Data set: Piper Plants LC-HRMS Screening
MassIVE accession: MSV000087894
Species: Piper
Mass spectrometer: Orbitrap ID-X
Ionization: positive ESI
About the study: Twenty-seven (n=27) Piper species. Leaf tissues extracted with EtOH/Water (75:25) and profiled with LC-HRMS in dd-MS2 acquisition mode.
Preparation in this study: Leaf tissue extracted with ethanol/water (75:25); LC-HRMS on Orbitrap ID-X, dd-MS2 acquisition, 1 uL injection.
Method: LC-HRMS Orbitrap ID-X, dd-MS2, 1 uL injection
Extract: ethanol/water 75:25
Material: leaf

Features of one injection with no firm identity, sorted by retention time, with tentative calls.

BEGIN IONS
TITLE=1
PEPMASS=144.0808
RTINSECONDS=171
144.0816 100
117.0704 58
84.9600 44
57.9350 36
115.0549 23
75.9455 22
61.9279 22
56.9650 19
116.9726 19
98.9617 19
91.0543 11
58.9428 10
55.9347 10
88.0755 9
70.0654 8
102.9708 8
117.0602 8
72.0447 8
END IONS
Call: Composition C10H10N+; not identified further. May be an in-source fragment.

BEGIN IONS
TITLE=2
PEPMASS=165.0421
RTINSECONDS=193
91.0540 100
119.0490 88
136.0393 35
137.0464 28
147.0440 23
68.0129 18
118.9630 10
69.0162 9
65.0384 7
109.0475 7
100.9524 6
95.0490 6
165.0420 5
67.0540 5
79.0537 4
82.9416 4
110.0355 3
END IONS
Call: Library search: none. Formula: undetermined. Neutral losses: CO to 137.0464. Low-mass fragments fit 95.0490 C6H7O+, 91.0540 C7H7+, 68.0129 C3H2NO+.

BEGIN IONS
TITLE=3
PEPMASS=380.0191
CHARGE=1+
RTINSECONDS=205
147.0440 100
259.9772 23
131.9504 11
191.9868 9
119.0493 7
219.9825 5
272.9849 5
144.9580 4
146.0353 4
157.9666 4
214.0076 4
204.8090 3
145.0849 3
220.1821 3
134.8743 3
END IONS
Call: Likely inorganic or metal-containing ion.

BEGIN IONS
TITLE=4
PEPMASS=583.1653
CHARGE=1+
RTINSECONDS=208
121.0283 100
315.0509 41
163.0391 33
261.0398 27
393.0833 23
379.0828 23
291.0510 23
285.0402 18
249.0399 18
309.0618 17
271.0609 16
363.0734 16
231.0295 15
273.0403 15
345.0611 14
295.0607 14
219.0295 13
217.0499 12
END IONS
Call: Likely formula C26H30O15 ([M+H]+, ion C26H31O15+).

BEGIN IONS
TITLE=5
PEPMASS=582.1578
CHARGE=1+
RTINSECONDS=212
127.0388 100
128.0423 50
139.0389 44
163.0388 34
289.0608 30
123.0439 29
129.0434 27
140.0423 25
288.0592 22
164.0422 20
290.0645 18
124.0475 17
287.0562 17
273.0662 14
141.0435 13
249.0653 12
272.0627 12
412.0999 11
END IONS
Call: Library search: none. Formula: undetermined. Low-mass fragments fit 139.0389 C7H7O3+, 127.0388 C6H7O3+, 123.0439 C7H7O2+.

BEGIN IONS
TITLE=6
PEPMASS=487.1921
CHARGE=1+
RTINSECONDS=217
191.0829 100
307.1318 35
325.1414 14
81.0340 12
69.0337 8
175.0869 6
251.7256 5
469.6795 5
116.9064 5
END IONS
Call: Composition C21H31N2O11+; not identified further.

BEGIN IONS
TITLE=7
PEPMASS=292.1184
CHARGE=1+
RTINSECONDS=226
139.0390 100 C7H7O3+
140.0424 83
123.0441 65 C7H7O2+
124.0475 54
148.0475 27
147.0442 18 C9H7O2+
162.0632 13
208.0688 7
120.0526 6
161.0598 6 C10H9O2+
119.0492 6 C8H7O+
166.0582 5
180.0739 5
145.0285 5 C9H5O2+
95.0492 4 C6H7O+
177.0549 4 C10H9O3+
165.0548 3
96.0526 3
END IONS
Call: Likely formula C15H14O5 ([M+NH4]+, ion C15H18NO5+).

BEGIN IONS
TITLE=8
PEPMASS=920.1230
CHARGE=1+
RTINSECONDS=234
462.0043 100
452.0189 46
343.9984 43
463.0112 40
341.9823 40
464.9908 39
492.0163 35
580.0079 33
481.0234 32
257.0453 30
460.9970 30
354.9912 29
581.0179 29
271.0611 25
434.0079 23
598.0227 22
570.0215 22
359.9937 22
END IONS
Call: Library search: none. Formula: undetermined.

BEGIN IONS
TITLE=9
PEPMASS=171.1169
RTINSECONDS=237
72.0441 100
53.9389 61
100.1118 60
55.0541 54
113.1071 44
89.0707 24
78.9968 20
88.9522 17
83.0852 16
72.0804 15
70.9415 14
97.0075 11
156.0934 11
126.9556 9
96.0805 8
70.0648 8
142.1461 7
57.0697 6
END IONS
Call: Composition C13H15+; not identified further. This ion alone may not settle the call. Some main peaks are unassigned, so the spectrum may be mixed.

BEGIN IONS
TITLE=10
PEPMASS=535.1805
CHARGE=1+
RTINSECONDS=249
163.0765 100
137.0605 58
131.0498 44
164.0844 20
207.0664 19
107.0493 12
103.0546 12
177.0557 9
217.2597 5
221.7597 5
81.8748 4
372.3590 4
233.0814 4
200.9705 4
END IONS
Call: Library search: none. Formula: undetermined. Low-mass fragments fit 107.0493 C7H7O+, 103.0546 C8H7+.

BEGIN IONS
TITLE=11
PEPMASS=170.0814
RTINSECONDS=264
96.0442 100 C5H6NO+ (C3H6O2 lost)
53.0385 65 C4H5+
55.0541 59 C4H7+
105.9549 24
69.9338 22
55.9342 22
79.0540 20 C6H7+ (C2H5NO3 lost)
93.0572 15 C6H7N+•
87.9444 14
92.0493 11 C6H6N+ (C2H6O3 lost)
67.0542 11 C5H7+
57.0697 10 C4H9+
68.0492 10 C4H6N+
83.0853 9 C6H11+ (C2HNO3 lost)
70.9415 9
124.0393 8 C6H6NO2+ (C2H6O lost)
128.9506 7
82.0286 7 C4H4NO+ (C4H8O2 lost)
END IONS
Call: Likely formula C8H11NO3 ([M+H]+, ion C8H12NO3+).

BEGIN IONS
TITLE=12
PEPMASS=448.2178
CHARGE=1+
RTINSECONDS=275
85.0282 100 C4H5O2+
71.0489 80 C4H7O+
129.0545 23 C6H9O3+
83.0490 9 C5H7O+
97.0282 7 C5H5O2+
111.0438 5 C6H7O2+
75.0439 4
127.0388 4
87.0439 4
99.0438 3
145.0489 2
314.7252 2
166.8436 2
END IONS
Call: [M+NH4]+ of C20H30O10; a weak lead is CC1OC(OC2C(O)C(CO)OC(OCCc3ccccc3)C2O)C(O)C(O)C1O or something close to it.
Structure candidates for C20H30O10 [M+NH4]+, most likely first: 2-Phenylethyl D-rutinoside, CC1OC(OCC2OC(OCCc3ccccc3)C(O)C(O)C2O)C(O)C(O)C1O: 0.30; CC1OC(OC2C(O)C(CO)OC(OCCc3ccccc3)C2O)C(O)C(O)C1O: 0.05; CC1OC(OC2C(OCCc3ccccc3)OC(CO)C(O)C2O)C(O)C(O)C1O: 0.04; none of these: 0.61

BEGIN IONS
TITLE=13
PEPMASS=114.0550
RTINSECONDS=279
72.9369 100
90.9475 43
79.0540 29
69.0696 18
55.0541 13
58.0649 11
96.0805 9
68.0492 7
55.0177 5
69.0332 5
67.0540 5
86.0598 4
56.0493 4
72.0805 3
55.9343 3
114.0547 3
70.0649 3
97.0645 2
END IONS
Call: Tentative composition C5H8NO2+. Some main peaks are unassigned, so the spectrum may be mixed.

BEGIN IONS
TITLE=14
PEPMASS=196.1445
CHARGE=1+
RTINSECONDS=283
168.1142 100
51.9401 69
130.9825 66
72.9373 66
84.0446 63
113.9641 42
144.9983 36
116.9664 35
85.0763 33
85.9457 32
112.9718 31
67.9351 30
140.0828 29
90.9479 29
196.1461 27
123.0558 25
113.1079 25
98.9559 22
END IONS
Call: Likely formula C10H17N3O ([M+H]+, ion C10H18N3O+). Some main peaks are unassigned, so the spectrum may be mixed.

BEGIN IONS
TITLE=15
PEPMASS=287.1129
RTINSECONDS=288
163.0390 100
153.0546 94 C8H9O3+
125.0595 85 C7H9O2+
139.0389 71 C7H7O3+
137.0596 70 C8H9O2+
181.0496 56 C9H9O4+
199.0601 54 C9H11O5+ (C4H8O2 lost)
241.0712 50 C11H13O6+ (C2H6O lost)
97.0647 49 C6H9O+
167.0703 48 C9H11O3+
121.0283 40 C7H5O2+
111.0438 40 C6H7O2+
167.0340 36 C8H7O4+
213.0760 36 C10H13O5+ (C3H6O2 lost)
139.0752 28 C8H11O2+
135.0440 27 C8H7O2+
61.0282 26 C2H5O2+
109.0646 24 C7H9O+
END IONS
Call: Likely formula C13H18O7 ([M+H]+, ion C13H19O7+).

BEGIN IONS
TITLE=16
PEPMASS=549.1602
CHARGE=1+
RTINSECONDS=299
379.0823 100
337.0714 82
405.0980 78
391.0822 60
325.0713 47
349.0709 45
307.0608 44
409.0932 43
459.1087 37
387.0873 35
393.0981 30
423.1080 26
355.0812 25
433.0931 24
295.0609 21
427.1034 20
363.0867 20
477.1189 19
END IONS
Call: Likely formula C26H28O13 ([M+H]+, ion C26H29O13+).

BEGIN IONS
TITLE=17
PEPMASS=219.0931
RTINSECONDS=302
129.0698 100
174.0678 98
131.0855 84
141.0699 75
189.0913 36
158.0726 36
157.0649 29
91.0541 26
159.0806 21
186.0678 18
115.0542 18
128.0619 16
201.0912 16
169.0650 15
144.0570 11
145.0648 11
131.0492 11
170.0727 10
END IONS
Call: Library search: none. Formula: undetermined. Low-mass fragments fit 141.0699 C11H9+, 131.0855 C10H11+, 129.0698 C10H9+, 115.0542 C9H7+, 91.0541 C7H7+.

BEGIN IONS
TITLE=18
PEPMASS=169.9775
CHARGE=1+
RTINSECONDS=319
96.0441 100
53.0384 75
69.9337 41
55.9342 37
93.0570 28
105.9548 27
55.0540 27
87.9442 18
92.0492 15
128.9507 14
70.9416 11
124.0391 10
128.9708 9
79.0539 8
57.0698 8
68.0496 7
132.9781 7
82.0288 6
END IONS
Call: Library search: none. Formula: undetermined.

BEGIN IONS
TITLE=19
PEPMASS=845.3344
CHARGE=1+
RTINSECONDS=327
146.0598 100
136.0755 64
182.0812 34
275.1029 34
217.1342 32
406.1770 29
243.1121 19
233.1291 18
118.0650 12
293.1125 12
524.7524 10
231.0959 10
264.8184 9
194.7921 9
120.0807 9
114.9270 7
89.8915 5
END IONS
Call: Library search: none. Formula: undetermined. Low-mass fragments fit 136.0755 C8H10NO+, 120.0807 C8H10N+, 118.0650 C8H8N+.

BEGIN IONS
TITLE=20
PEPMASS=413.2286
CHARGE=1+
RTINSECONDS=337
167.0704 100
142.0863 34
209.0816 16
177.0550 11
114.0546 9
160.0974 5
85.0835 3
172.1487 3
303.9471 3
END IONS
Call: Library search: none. Formula: undetermined. Low-mass fragments fit 167.0704 C9H11O3+, 142.0863 C7H12NO2+, 114.0546 C5H8NO2+.

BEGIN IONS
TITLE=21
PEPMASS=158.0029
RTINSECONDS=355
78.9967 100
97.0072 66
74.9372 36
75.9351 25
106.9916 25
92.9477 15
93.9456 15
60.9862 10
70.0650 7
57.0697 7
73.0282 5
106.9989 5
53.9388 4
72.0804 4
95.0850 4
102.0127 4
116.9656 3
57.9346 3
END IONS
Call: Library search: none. Formula: undetermined.

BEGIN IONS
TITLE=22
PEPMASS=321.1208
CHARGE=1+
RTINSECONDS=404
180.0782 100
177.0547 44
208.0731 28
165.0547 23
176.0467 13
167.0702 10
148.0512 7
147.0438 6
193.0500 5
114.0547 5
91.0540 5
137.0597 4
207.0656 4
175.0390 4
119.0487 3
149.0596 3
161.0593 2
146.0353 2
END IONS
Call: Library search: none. Tentative formulas, best first: C17H18N2NaO3+ (score 0.10, explains 98%). Low-mass fragments fit 167.0702 C9H11O3+.

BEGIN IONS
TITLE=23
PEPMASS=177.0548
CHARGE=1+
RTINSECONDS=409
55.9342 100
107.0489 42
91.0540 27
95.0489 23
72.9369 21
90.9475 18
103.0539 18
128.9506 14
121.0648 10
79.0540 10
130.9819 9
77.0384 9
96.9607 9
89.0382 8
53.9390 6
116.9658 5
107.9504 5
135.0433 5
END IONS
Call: Composition C10H9O3+; not identified further. Some main peaks are unassigned, so the spectrum may be mixed.

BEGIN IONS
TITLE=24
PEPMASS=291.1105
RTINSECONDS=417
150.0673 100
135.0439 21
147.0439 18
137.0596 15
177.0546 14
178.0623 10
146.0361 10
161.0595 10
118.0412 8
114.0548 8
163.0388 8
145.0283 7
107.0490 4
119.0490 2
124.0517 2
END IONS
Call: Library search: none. Tentative formulas, best first: C11H20N2O5P+ (score 0.75, explains 100%). The first would be C11H19N2O5P as [M+H]+. If C11H20N2O5P+: fragments: 178.0623 C6H13NO3P+, 161.0595 C10H9O2+, 147.0439 C9H7O2+, 145.0283 C9H5O2+, 137.0596 C8H9O2+, 135.0439 C8H7O2+, 114.0548 C5H8NO2+, 107.0490 C7H7O+.

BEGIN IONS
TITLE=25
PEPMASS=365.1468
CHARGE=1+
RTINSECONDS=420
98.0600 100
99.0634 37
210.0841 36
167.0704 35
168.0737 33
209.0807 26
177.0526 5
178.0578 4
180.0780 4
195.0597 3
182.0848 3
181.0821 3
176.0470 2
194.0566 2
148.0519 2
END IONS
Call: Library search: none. Formula: undetermined. Low-mass fragments fit 167.0704 C9H11O3+, 98.0600 C5H8NO+.
